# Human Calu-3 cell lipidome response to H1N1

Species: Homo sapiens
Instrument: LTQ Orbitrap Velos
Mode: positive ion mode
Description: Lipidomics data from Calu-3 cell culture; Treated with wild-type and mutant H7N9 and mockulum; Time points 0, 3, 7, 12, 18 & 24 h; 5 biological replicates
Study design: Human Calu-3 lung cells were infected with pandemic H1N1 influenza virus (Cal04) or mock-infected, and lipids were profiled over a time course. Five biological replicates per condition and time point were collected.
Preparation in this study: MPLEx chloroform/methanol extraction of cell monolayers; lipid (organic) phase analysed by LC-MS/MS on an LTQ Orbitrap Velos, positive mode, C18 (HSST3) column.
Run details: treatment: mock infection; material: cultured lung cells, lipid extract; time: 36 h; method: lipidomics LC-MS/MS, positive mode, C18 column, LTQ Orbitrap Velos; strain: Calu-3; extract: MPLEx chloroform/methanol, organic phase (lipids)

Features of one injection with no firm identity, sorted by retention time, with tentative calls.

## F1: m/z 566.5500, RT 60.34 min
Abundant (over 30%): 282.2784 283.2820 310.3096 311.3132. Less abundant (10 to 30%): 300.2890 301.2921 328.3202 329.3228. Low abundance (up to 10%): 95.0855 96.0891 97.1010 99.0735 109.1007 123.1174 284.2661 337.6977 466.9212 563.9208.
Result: Ion C36H72NO3+, likely [M+H]+ of C36H71NO3; structure open.

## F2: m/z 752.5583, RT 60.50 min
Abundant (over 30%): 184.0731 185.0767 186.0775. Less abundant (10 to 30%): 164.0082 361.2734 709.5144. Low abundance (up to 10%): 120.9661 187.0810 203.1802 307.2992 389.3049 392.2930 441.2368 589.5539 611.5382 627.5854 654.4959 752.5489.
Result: Tentative composition C43H79NO7P+. This scan alone may not settle the call. (p = 0.52).
Peaks: 709.5144 C41H74O7P+ (loss of C2H5N) | 589.5539 C39H73O3+ (loss of C4H6NO4P) | 389.3049 C25H41O3+ | 361.2734 C23H37O3+ | 184.0731 C5H15NO4P+

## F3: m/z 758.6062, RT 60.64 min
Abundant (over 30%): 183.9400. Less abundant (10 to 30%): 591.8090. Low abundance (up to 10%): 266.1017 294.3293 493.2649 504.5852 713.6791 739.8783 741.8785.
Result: Tentative composition C43H85NO7P+. Some main peaks are unassigned, so the spectrum may be mixed.

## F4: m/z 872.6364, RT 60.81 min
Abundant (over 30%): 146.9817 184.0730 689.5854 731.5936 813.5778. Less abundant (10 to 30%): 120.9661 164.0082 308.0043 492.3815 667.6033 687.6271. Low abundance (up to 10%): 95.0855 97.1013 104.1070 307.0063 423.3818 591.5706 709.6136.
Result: Ion C48H91NO10P+, likely [M+H]+ of C48H90NO10P; structure open. Class: Glycerophospholipids. (p = 0.74).
Peaks: 731.5936 C42H84O7P+ (loss of C6H7NO3) | 687.6271 C45H83O4+ (loss of C3H8NO6P) | 667.6033 C45H79O3+ | 591.5706 C39H75O3+ | 492.3815 C26H55NO5P+ | 423.3818 C27H51O3+ | 184.0730 C5H15NO4P+ | 104.1070 C5H14NO+ | 97.1013 C7H13+ | 95.0855 C7H11+

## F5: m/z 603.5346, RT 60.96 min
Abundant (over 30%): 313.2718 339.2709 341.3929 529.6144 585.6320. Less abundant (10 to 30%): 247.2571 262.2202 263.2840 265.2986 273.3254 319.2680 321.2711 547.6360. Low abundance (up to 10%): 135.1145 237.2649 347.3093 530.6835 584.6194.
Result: Ion formula C39H71O4+; adduct and structure open. This scan alone may not settle the call.

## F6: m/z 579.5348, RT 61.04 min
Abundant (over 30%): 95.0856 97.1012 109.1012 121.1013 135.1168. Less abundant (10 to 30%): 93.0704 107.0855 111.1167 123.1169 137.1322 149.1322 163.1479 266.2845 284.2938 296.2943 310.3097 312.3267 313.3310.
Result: Tentative composition C37H71O4+. (p = 0.78).
Peaks: 163.1479 C12H19+ | 149.1322 C11H17+ | 137.1322 C10H17+ | 135.1168 C10H15+ | 123.1169 C9H15+ | 121.1013 C9H13+ | 111.1167 C8H15+ | 109.1012 C8H13+ | 107.0855 C8H11+ | 97.1012 C7H13+ | 95.0856 C7H11+ | 93.0704 C7H9+

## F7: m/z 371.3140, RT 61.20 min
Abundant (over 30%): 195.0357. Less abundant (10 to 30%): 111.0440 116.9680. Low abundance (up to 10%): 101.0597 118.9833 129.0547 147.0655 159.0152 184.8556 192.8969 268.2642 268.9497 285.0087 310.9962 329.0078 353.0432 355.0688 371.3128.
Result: Tentative composition C22H43O4+. This spectrum alone may not be enough to confirm it. Some main peaks are unassigned, so the spectrum may be mixed.

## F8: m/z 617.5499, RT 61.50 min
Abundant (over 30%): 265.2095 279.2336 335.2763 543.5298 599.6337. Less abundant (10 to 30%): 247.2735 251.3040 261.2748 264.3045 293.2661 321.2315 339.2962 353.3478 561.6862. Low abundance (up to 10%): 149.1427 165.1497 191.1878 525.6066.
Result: Ion formula C40H73O4+; adduct and structure open. This scan alone may not settle the call.

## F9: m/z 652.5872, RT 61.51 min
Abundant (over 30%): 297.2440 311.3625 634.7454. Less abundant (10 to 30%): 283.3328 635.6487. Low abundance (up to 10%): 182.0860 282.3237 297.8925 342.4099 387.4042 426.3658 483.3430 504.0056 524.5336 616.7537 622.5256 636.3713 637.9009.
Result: Tentative composition C40H78NO5+.

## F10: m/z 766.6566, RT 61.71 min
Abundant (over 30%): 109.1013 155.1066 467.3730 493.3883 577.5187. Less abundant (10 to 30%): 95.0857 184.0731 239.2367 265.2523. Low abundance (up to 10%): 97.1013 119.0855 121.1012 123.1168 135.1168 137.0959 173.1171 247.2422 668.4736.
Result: Tentative composition C46H88NO7+.
Peaks: 577.5187 C37H69O4+ (loss of C9H19NO3) | 493.3883 C30H53O5+ | 467.3730 C28H51O5+ | 265.2523 C18H33O+ | 247.2422 C18H31+ | 239.2367 C16H31O+ | 184.0731 C9H12O4+• | 173.1171 C9H17O3+ | 155.1066 C9H15O2+ | 137.0959 C9H13O+ | 135.1168 C10H15+ | 123.1168 C9H15+ | 121.1012 C9H13+ | 119.0855 C9H11+ | 109.1013 C8H13+ | 97.1013 C7H13+ | 95.0857 C7H11+

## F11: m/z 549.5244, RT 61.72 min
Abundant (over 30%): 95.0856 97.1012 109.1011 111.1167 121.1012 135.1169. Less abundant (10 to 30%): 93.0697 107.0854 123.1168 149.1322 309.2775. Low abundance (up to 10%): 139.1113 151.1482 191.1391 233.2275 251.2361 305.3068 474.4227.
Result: Tentative composition C36H69O3+. (p = 0.54).
Peaks: 309.2775 C20H37O2+ | 251.2361 C17H31O+ | 151.1482 C11H19+ | 149.1322 C11H17+ | 139.1113 C9H15O+ | 135.1169 C10H15+ | 123.1168 C9H15+ | 121.1012 C9H13+ | 111.1167 C8H15+ | 109.1011 C8H13+ | 107.0854 C8H11+ | 97.1012 C7H13+ | 95.0856 C7H11+ | 93.0697 C7H9+

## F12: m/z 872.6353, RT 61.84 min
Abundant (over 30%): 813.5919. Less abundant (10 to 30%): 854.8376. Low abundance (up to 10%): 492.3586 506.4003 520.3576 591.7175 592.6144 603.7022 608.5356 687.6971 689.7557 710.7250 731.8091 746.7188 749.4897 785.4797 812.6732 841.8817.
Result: Tentative composition C48H91NO10P+. This scan alone may not settle the call.

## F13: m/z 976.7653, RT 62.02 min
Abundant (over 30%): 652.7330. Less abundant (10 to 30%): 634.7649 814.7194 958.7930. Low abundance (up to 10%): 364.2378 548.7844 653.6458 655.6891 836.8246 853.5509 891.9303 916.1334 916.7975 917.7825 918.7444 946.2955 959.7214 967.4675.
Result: Ion formula C54H106NO13+; adduct and structure open. This scan alone may not settle the call.

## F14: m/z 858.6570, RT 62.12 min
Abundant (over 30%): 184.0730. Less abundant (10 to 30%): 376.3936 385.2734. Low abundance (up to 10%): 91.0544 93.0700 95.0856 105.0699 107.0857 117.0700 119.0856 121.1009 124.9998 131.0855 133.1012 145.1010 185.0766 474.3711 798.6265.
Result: Low-mass fragments fit 93.0700 C7H9+, 91.0544 C7H7+.

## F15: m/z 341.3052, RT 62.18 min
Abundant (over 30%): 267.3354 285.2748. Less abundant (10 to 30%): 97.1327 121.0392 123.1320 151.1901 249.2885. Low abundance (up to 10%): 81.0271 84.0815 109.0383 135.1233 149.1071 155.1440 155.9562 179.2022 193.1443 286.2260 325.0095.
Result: Ion formula C21H41O3+; adduct and structure open. This scan alone may not settle the call.
